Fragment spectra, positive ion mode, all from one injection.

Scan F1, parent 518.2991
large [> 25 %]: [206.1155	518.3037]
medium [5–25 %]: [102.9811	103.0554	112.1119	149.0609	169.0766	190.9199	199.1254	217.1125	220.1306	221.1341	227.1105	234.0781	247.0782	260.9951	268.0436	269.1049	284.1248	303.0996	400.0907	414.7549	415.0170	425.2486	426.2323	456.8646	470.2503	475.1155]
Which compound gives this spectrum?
Low-mass fragments fit 112.1119 C7H14N+. No confident formula. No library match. Eluted at 172 s.

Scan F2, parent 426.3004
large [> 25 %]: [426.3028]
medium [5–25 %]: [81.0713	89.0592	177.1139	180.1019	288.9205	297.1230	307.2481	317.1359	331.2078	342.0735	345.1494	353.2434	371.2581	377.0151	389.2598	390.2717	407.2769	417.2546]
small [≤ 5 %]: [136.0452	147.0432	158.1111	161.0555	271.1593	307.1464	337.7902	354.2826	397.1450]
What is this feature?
Best ion formula, uncertain: C27H40NO3+. Eluted at 227 s.

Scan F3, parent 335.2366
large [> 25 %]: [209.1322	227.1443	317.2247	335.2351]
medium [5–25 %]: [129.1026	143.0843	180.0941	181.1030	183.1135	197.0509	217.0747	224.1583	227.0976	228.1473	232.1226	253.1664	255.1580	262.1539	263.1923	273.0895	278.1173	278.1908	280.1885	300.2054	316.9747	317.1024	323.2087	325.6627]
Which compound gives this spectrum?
Losses from the precursor: H2O to 317.2247. Candidate ion formulas, none certain: C24H31O+, score 0.92. Under C24H31O+: assigned ions: 317.2247 C24H29+, 227.1443 C16H19O+, 209.1322 C16H17+, 143.0843 C11H11+. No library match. Eluted at 253 s.

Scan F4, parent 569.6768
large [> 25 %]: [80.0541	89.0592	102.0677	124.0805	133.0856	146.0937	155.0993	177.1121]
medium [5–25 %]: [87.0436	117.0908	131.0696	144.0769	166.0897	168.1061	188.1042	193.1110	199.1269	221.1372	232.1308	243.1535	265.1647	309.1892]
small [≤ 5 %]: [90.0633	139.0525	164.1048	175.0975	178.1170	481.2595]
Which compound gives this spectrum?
Low-mass fragments fit 89.0592 C4H9O2+, 87.0436 C4H7O2+. No confident formula. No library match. Eluted at 257 s.

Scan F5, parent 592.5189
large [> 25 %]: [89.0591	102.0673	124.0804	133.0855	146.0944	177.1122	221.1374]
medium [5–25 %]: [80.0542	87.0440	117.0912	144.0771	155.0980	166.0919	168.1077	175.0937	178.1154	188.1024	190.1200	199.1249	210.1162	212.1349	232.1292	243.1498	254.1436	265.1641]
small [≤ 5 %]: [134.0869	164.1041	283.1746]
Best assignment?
Low-mass fragments fit 89.0591 C4H9O2+, 87.0440 C4H7O2+. No confident formula. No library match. Eluted at 258 s.

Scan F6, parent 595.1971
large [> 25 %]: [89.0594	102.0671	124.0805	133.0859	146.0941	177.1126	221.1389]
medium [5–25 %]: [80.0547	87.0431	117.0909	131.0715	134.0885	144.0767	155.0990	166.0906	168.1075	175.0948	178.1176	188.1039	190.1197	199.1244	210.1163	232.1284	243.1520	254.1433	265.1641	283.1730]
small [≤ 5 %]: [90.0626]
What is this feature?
Low-mass fragments fit 89.0594 C4H9O2+, 87.0431 C4H7O2+. No confident formula. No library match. Eluted at 258 s.

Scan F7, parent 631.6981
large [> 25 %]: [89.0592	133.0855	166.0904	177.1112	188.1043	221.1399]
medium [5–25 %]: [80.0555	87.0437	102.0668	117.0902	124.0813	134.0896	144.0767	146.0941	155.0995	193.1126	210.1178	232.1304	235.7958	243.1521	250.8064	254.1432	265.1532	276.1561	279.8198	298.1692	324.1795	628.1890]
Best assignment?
Low-mass fragments fit 89.0592 C4H9O2+, 87.0437 C4H7O2+. No confident formula. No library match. Eluted at 259 s.

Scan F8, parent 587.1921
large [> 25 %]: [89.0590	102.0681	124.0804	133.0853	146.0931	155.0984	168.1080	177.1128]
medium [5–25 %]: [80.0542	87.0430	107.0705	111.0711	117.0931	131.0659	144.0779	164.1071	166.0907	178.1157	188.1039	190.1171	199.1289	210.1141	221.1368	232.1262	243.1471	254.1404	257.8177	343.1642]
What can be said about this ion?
Low-mass fragments fit 107.0705 C4H11O3+, 89.0590 C4H9O2+, 87.0430 C4H7O2+. No confident formula. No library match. Eluted at 259 s.

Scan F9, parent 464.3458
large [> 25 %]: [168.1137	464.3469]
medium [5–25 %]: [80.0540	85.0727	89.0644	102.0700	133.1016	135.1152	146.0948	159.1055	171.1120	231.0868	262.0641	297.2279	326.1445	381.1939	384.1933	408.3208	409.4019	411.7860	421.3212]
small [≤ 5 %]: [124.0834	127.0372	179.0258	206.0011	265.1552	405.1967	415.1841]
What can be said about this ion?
Low-mass fragments fit 133.1016 C10H13+. No confident formula. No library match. Eluted at 260 s.

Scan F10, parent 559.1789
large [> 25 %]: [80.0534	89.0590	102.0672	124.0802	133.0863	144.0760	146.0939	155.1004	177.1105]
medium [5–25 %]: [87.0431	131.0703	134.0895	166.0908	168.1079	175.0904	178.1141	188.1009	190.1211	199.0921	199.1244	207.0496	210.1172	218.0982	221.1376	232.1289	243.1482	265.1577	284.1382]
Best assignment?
Low-mass fragments fit 144.0760 C5H10N3O2+, 133.0863 C6H13O3+, 89.0590 C4H9O2+, 87.0431 C4H7O2+. No confident formula. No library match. Eluted at 260 s.

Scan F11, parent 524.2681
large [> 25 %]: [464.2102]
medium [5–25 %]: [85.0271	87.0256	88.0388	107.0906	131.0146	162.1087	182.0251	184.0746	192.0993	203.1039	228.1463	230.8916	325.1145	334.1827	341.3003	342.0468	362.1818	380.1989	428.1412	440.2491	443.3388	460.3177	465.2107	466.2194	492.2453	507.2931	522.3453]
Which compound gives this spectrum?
Low-mass fragments fit 88.0388 C3H6NO2+. No confident formula. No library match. Eluted at 306 s.

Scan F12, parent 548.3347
large [> 25 %]: [138.0911 [C8H12NO+]	313.2702	548.3380 [precursor]]
medium [5–25 %]: [139.0954	236.0666 [C10H15KNO3+]	313.3208	314.2749]
small [≤ 5 %]: [79.0783	97.1008	104.1147	120.0871	126.0920	161.0939	166.0663	184.0722 [C7H15KNO2+]	205.0782	238.1241	274.2536	287.9603	315.2808	324.2894 [C20H38NO2+]	369.1970	413.0838	449.2079	489.1331	545.7317	546.2797	546.8291]
Best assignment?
Best ion formula, uncertain: C29H51KNO6+. This ion alone may not settle the call. (p = 0.62). Eluted at 370 s.

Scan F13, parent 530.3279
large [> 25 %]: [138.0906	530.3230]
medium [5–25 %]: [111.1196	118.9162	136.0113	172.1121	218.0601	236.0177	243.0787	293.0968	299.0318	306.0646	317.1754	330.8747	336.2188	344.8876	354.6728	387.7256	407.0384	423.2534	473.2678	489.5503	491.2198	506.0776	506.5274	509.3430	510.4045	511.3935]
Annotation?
Low-mass fragments fit 172.1121 C12H14N+. No confident formula. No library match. Eluted at 387 s.

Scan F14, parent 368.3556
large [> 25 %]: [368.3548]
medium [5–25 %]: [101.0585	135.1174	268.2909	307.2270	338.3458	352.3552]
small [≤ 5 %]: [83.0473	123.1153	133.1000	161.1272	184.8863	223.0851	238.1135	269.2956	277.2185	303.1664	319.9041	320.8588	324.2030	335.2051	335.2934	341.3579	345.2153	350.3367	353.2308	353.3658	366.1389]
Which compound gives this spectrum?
Losses from the precursor: CH2O to 338.3458. Low-mass fragments fit 135.1174 C10H15+. No confident formula. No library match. Eluted at 490 s.

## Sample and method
Organism: Homo sapiens
MS platform: impact
Material: feces
Extract: ethanol-water (9:1)
Clinical group: healthy
Time: day 2
Method: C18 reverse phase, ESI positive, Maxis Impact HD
Title: Malawi Legume Study
